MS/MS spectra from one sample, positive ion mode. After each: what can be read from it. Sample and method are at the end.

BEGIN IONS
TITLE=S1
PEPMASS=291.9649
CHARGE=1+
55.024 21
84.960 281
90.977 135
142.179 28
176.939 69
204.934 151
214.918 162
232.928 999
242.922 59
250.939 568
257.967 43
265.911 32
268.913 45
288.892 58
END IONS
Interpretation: Reads as inorganic or metal-containing ion. Retention time: 8.6 min.

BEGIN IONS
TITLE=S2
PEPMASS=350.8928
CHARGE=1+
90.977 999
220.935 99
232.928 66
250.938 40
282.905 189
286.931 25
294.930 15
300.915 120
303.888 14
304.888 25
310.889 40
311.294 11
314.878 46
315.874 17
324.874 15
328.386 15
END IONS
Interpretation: Reads as inorganic or metal-containing ion. Retention time: 8.6 min.

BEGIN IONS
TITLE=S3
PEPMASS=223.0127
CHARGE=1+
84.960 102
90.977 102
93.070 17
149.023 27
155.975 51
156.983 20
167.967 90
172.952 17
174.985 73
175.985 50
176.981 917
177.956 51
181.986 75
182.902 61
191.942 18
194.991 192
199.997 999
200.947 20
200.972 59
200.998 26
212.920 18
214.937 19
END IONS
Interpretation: Reads as metal adduct ion. Retention time: 8.6 min.

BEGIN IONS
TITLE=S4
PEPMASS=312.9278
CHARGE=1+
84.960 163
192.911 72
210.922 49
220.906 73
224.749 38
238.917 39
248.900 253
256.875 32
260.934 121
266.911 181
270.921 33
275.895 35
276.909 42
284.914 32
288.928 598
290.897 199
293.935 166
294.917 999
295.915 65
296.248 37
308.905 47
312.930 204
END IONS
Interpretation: Reads as inorganic or metal-containing ion. Retention time: 8.6 min.

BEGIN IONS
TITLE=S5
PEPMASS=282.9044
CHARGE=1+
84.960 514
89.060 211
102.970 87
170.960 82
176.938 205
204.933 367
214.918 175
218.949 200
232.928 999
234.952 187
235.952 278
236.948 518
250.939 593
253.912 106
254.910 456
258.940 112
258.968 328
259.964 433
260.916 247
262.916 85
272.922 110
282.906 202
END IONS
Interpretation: Reads as inorganic or metal-containing ion. Retention time: 8.6 min.

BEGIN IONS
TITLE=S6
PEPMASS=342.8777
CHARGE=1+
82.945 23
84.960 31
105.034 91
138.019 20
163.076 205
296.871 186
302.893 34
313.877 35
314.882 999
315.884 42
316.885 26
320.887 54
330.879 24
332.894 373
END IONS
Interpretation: Reads as inorganic or metal-containing ion. Retention time: 8.6 min.

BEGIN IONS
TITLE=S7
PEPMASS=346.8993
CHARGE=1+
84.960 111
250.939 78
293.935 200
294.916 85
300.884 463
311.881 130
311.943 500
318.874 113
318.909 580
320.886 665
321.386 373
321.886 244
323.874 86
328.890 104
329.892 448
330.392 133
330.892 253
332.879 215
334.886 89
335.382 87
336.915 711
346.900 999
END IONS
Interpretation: Reads as inorganic or metal-containing ion. Retention time: 8.7 min.

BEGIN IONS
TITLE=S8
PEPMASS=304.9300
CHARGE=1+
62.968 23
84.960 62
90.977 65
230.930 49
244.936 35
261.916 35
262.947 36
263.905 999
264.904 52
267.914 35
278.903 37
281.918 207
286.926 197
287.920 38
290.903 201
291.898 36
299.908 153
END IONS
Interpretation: Reads as inorganic or metal-containing ion. Retention time: 8.7 min.

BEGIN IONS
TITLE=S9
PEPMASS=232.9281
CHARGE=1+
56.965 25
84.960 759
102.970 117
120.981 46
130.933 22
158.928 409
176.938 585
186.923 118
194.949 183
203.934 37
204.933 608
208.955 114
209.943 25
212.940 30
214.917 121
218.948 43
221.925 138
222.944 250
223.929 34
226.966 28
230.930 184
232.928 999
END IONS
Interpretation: Reads as inorganic or metal-containing ion. Retention time: 8.7 min.

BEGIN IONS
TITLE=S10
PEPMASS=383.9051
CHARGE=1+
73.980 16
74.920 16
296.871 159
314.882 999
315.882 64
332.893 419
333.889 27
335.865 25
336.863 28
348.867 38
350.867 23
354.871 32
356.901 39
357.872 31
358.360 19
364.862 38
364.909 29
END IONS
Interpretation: Reads as inorganic or metal-containing ion. Retention time: 8.7 min.

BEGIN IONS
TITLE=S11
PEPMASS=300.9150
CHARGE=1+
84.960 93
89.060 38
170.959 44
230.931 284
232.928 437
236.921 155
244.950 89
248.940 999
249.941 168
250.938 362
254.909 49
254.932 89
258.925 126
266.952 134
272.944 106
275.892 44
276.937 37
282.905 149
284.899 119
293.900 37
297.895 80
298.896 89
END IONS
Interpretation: Reads as inorganic or metal-containing ion. Retention time: 8.7 min.

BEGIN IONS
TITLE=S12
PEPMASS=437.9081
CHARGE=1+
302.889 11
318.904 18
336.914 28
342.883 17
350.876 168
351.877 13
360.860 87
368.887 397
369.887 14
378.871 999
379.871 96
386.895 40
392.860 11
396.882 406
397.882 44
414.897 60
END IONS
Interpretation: Reads as inorganic or metal-containing ion. Retention time: 8.7 min.

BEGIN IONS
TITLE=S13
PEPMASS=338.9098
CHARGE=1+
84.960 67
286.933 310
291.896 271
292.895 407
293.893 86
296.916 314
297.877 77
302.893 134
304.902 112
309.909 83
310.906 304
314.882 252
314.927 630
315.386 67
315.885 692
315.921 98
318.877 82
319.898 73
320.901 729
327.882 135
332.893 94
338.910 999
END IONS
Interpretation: Reads as inorganic or metal-containing ion. Retention time: 8.7 min.

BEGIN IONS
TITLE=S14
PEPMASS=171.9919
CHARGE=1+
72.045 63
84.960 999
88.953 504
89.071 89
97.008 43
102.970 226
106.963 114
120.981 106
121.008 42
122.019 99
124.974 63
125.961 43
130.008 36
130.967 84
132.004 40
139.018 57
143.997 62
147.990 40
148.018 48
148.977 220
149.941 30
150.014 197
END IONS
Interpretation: Likely calcium adduct ion: CaC5H5N2ONa+. Retention time: 8.7 min.

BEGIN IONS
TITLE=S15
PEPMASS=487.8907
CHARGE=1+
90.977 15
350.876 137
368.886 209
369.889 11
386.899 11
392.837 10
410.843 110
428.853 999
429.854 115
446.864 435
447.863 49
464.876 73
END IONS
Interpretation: Reads as inorganic or metal-containing ion. Retention time: 8.7 min.

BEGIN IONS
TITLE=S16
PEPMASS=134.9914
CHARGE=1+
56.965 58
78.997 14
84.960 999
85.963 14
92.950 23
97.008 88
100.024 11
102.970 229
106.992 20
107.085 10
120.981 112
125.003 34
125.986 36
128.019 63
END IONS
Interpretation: Reads as inorganic or metal-containing ion. Retention time: 8.7 min.

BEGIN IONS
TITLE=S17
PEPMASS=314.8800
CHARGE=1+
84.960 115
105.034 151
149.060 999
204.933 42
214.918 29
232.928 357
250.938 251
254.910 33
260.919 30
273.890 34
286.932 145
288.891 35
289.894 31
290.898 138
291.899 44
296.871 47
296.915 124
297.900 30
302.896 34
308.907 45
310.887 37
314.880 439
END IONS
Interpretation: Reads as inorganic or metal-containing ion. Retention time: 8.8 min.

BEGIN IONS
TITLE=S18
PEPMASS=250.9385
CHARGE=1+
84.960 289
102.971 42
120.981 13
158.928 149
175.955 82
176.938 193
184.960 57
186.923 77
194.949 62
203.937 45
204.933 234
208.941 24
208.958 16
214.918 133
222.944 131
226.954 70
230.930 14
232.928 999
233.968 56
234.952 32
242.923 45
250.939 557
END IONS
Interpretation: Reads as inorganic or metal-containing ion. Retention time: 8.8 min.

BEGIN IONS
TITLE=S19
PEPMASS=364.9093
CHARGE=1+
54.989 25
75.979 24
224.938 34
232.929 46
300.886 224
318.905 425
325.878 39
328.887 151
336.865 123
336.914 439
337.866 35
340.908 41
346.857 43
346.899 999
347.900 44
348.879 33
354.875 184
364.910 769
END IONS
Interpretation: Reads as inorganic or metal-containing ion. Retention time: 8.8 min.

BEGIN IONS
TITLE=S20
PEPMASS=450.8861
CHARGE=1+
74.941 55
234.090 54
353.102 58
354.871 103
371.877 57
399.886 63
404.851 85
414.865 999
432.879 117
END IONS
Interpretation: Reads as inorganic or metal-containing ion. Retention time: 8.8 min.

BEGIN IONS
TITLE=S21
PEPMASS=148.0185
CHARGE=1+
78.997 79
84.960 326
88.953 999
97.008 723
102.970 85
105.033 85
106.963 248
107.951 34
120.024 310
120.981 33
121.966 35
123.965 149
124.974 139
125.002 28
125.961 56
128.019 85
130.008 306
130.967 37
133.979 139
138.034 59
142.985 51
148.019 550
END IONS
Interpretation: Mass differences fit H2O to 130.008, CO to 120.024. No confident formula. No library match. Retention time: 8.9 min.

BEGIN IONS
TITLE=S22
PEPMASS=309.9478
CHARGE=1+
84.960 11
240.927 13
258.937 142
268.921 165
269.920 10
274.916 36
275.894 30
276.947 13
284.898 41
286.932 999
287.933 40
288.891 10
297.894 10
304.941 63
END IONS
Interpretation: Reads as inorganic or metal-containing ion. Retention time: 8.9 min.

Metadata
Instrument: Q Exactive
Study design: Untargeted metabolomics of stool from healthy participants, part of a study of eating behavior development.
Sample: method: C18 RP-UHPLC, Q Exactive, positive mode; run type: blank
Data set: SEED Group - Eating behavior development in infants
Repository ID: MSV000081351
